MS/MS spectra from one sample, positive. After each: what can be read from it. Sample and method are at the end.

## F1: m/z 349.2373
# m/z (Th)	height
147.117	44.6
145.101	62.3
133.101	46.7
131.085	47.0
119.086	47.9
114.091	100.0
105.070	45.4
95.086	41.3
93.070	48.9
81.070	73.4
Fragments with one fitting formula: 119.086 C9H11+, 105.070 C8H9+, 95.086 C7H11+, 93.070 C7H9+, 81.070 C6H9+. No formula scored well. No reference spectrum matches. Observed at 3.3 min.

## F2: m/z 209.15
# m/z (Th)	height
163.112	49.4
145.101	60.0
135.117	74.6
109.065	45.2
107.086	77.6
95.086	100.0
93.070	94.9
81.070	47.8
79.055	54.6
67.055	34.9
No formula scored well. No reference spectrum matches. Observed at 3.0 min.

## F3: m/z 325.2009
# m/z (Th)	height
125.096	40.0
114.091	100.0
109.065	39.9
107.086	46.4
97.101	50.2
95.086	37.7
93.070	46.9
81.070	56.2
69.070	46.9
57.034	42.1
Fragments with one fitting formula: 107.086 C8H11+, 97.101 C7H13+, 95.086 C7H11+, 93.070 C7H9+, 81.070 C6H9+, 69.070 C5H9+, 57.034 C3H5O+. No formula scored well. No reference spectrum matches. Observed at 3.1 min.

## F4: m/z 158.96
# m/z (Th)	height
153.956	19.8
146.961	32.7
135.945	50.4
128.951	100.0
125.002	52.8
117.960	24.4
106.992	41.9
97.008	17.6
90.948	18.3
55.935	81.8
Likely inorganic or metal-containing ion. Observed at 3.2 min.

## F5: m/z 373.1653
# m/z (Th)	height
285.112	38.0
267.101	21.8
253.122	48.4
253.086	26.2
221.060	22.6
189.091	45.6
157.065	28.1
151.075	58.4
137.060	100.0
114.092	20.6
No formula scored well. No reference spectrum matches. Observed at 3.0 min.

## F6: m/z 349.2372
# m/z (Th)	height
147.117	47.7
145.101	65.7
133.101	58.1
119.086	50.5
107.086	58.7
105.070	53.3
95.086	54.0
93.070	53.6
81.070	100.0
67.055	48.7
Fragments with one fitting formula: 119.086 C9H11+, 107.086 C8H11+, 105.070 C8H9+, 95.086 C7H11+, 93.070 C7H9+, 81.070 C6H9+, 67.055 C5H7+. No formula scored well. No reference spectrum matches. Observed at 3.2 min.

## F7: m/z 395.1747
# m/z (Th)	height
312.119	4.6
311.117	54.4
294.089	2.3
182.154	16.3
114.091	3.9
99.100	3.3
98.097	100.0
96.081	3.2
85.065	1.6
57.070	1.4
Fragments with one fitting formula: 98.097 C6H12N+. No formula scored well. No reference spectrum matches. Observed at 3.2 min.

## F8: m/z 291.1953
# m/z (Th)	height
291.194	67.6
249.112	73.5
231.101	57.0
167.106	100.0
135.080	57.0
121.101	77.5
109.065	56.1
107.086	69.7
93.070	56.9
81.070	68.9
Fragments with one fitting formula: 107.086 C8H11+, 93.070 C7H9+, 81.070 C6H9+. No formula scored well. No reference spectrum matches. Observed at 3.2 min.

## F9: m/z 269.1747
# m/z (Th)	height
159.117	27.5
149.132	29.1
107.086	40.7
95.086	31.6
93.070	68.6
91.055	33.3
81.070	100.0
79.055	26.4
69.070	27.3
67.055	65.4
Fragments with one fitting formula: 149.132 C11H17+, 107.086 C8H11+, 95.086 C7H11+, 93.070 C7H9+, 91.055 C7H7+, 81.070 C6H9+, 79.055 C6H7+, 69.070 C5H9+, 67.055 C5H7+. No formula scored well. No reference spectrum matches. Observed at 3.2 min.

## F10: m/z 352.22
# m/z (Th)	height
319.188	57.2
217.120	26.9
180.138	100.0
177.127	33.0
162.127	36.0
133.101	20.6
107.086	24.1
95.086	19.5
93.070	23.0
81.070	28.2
Fragments with one fitting formula: 107.086 C8H11+, 95.086 C7H11+, 93.070 C7H9+, 81.070 C6H9+. No formula scored well. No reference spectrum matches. Observed at 3.3 min.

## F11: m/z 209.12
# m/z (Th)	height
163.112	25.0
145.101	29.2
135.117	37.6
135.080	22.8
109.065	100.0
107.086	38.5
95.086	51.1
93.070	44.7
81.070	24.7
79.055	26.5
No formula scored well. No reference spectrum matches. Observed at 3.0 min.

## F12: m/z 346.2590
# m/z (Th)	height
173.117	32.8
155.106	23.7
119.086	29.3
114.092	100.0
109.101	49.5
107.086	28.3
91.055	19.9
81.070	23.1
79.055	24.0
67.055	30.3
Fragments with one fitting formula: 119.086 C9H11+, 109.101 C8H13+, 107.086 C8H11+, 91.055 C7H7+, 81.070 C6H9+, 79.055 C6H7+, 67.055 C5H7+. No formula scored well. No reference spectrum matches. Observed at 3.3 min.

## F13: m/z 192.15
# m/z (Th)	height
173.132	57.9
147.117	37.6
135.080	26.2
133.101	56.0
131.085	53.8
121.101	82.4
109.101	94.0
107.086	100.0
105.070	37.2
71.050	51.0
Fragments with one fitting formula: 109.101 C8H13+, 107.086 C8H11+, 105.070 C8H9+. No formula scored well. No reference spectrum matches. Observed at 3.2 min.

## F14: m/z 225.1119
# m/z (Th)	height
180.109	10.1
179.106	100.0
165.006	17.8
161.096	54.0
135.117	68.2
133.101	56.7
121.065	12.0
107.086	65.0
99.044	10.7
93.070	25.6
Fragments with one fitting formula: 107.086 C8H11+, 93.070 C7H9+. No formula scored well. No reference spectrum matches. Observed at 3.0 min.

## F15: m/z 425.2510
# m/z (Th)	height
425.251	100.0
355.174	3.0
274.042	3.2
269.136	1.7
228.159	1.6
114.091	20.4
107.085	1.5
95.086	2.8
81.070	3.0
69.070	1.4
Fragments with one fitting formula: 107.085 C8H11+, 95.086 C7H11+, 81.070 C6H9+, 69.070 C5H9+. No formula scored well. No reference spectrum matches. Observed at 3.1 min.

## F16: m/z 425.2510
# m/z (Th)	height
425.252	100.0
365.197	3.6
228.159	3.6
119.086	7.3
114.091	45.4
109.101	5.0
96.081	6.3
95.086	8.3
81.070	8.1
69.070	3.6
Fragments with one fitting formula: 119.086 C9H11+, 109.101 C8H13+, 96.081 C6H10N+, 95.086 C7H11+, 81.070 C6H9+, 69.070 C5H9+. No formula scored well. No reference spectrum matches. Observed at 3.3 min.

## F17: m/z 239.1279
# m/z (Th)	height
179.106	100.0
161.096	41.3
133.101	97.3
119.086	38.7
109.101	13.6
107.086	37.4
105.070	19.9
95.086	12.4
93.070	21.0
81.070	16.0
Fragments with one fitting formula: 119.086 C9H11+, 109.101 C8H13+, 107.086 C8H11+, 105.070 C8H9+, 95.086 C7H11+, 93.070 C7H9+, 81.070 C6H9+. No formula scored well. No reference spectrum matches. Observed at 3.3 min.

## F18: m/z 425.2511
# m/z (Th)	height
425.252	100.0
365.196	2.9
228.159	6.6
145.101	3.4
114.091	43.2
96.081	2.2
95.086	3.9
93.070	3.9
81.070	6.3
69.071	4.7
Fragments with one fitting formula: 95.086 C7H11+, 93.070 C7H9+, 81.070 C6H9+, 69.071 C5H9+. No formula scored well. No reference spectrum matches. Observed at 3.1 min.

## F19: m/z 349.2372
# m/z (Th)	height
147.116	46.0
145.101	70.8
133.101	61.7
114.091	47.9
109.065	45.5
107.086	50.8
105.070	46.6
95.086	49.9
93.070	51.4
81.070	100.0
Fragments with one fitting formula: 107.086 C8H11+, 105.070 C8H9+, 95.086 C7H11+, 93.070 C7H9+, 81.070 C6H9+. No formula scored well. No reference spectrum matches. Observed at 3.1 min.

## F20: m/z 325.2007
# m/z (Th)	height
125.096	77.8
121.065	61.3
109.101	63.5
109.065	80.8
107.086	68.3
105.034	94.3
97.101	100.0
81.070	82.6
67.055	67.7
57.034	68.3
Fragments with one fitting formula: 109.101 C8H13+, 107.086 C8H11+, 97.101 C7H13+, 81.070 C6H9+, 67.055 C5H7+, 57.034 C3H5O+. No formula scored well. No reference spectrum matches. Observed at 3.1 min.

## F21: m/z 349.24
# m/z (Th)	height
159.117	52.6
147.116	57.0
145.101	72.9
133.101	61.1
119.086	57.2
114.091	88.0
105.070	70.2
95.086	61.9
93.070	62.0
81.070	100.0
Fragments with one fitting formula: 119.086 C9H11+, 105.070 C8H9+, 95.086 C7H11+, 93.070 C7H9+, 81.070 C6H9+. No formula scored well. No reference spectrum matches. Observed at 3.2 min.

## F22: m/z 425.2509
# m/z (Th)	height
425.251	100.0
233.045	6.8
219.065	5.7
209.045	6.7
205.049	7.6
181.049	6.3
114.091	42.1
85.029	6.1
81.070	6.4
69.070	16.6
Fragments with one fitting formula: 85.029 C4H5O2+, 81.070 C6H9+, 69.070 C5H9+. No formula scored well. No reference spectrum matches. Observed at 3.2 min.

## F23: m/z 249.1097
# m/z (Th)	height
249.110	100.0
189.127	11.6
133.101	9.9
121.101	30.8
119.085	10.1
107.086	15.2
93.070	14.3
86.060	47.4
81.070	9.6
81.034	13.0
Fragments with one fitting formula: 119.085 C9H11+, 107.086 C8H11+, 93.070 C7H9+, 86.060 C4H8NO+, 81.070 C6H9+, 81.034 C5H5O+. No formula scored well. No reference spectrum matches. Observed at 3.0 min.

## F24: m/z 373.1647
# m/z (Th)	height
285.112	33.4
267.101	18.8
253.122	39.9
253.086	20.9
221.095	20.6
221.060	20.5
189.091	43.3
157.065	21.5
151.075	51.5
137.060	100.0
No formula scored well. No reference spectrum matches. Observed at 3.1 min.

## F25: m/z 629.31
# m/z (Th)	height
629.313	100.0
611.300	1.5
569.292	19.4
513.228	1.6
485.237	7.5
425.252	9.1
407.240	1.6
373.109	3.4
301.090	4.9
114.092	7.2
No formula scored well. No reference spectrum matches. Observed at 3.2 min.

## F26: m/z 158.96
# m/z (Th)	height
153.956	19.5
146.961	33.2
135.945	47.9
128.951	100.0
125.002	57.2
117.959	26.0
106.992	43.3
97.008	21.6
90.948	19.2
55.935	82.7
Likely inorganic or metal-containing ion. Observed at 3.3 min.

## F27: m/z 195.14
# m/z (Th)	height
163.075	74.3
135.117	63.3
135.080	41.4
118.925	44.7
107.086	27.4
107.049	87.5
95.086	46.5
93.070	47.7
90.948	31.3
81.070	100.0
Fragments with one fitting formula: 107.086 C8H11+, 95.086 C7H11+, 93.070 C7H9+, 81.070 C6H9+. No formula scored well. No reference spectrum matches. Observed at 3.2 min.

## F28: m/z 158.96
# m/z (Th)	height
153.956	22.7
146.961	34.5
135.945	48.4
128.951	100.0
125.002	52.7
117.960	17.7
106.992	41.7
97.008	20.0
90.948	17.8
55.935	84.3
Likely inorganic or metal-containing ion. Observed at 3.1 min.

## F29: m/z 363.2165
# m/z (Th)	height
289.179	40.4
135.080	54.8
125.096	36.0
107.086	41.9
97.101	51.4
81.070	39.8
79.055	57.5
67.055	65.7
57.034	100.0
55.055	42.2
Fragments with one fitting formula: 107.086 C8H11+, 97.101 C7H13+, 81.070 C6H9+, 79.055 C6H7+, 67.055 C5H7+, 57.034 C3H5O+, 55.055 C4H7+. No formula scored well. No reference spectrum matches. Observed at 3.3 min.

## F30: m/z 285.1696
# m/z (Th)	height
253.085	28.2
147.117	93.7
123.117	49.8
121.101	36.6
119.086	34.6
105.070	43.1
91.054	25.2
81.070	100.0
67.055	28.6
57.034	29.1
Fragments with one fitting formula: 119.086 C9H11+, 105.070 C8H9+, 91.054 C7H7+, 81.070 C6H9+, 67.055 C5H7+, 57.034 C3H5O+. No formula scored well. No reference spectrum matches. Observed at 3.2 min.

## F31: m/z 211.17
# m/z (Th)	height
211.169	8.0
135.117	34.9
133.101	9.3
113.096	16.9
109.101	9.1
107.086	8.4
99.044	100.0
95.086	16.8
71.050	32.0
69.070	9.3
Fragments with one fitting formula: 109.101 C8H13+, 107.086 C8H11+, 99.044 C5H7O2+, 95.086 C7H11+, 71.050 C4H7O+, 69.070 C5H9+. No formula scored well. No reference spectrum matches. Observed at 3.0 min.

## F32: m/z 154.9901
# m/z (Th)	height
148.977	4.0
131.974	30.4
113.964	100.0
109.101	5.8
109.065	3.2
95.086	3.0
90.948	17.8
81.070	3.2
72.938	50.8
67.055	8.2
Likely inorganic or metal-containing ion. Observed at 3.3 min.

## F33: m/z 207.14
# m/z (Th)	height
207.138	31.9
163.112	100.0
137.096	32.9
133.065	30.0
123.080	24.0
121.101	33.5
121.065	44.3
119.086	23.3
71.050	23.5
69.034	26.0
Fragments with one fitting formula: 119.086 C9H11+, 71.050 C4H7O+, 69.034 C4H5O+. No formula scored well. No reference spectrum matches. Observed at 3.0 min.

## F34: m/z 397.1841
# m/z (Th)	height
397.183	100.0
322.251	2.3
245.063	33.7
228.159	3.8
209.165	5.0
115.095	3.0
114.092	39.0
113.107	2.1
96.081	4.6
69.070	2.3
Fragments with one fitting formula: 113.107 C6H13N2+, 96.081 C6H10N+, 69.070 C5H9+. No formula scored well. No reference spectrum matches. Observed at 3.0 min.

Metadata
Source: Euphorbiaceae
Instrument: Q-Exactive Plus
Preparation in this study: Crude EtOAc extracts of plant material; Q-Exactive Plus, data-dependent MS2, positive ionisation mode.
Material: plant crude extract
Method: Q-Exactive Plus, ddMS2, positive mode
Setting: New Caledonia
Extract: ethyl acetate
Dataset: New Caledonian Euphorbiaceae part1
